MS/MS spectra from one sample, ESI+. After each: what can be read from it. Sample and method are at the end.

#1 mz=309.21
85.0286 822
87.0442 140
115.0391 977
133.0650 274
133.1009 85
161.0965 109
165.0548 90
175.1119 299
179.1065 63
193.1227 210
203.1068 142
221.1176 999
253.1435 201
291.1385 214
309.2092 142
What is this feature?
Small ions: 133.1009 C10H13+, 87.0442 C4H7O2+, 85.0286 C4H5O2+. Eluted at 10.3 min.

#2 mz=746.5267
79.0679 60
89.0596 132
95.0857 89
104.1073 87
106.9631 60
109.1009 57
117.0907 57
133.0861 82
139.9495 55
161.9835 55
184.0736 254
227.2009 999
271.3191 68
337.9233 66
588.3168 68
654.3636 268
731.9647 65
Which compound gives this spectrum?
Small ions: 133.0861 C6H13O3+, 109.1009 C8H13+, 104.1073 C5H14NO+, 95.0857 C7H11+, 89.0596 C4H9O2+. Eluted at 10.5 min.

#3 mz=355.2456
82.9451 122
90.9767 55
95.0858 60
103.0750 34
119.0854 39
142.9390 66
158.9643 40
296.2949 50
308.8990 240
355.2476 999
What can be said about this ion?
Small ions: 119.0854 C9H11+, 95.0858 C7H11+. Eluted at 10.7 min.

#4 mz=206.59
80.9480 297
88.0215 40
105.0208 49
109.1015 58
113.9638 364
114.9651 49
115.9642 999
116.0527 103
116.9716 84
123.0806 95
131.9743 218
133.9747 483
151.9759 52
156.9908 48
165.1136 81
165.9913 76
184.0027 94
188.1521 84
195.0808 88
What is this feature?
No confident match or formula. Eluted at 10.3 min.

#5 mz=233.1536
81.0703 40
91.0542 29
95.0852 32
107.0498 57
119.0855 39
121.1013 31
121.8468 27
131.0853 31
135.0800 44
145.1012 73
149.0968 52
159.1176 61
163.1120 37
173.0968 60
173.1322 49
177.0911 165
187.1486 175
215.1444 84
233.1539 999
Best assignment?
Small ions: 173.1322 C13H17+, 163.1120 C11H15O+, 159.1176 C12H15+, 149.0968 C10H13O+, 145.1012 C11H13+, 131.0853 C10H11+, 121.1013 C9H13+, 119.0855 C9H11+, 107.0498 C7H7O+, 95.0852 C7H11+, 91.0542 C7H7+, 81.0703 C6H9+. Often a marker: 91.0542 (benzyl or tropylium); isomers are possible. Eluted at 10.2 min.

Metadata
Source given for the study: environmental samples
Acquired on: Q Exactive
Material: seawater dissolved organic matter
Method: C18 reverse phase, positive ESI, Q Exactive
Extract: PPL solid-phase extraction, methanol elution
Latitude and longitude as deposited: 34.85 N, 121.45 W
Dataset: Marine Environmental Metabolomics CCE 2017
